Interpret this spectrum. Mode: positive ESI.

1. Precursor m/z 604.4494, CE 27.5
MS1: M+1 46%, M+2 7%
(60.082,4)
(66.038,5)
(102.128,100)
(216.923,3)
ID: Low-mass fragments fit 102.128 C6H16N+. Ranked ion formulas (unconfirmed): C36H63NO4P+, score 0.20. It comes off at 6.5 min.

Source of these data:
Species: Homo sapiens
Instrument: Thermo Q Exactive Orbitrap
Sample metadata: strain: TERT-hWA; method: hexane phase; reversed phase C18; positive mode; material: Adipocyte spheroids; extract: hexane phase; time: day 19; treatment: adipogenic differentiation cocktail
Study: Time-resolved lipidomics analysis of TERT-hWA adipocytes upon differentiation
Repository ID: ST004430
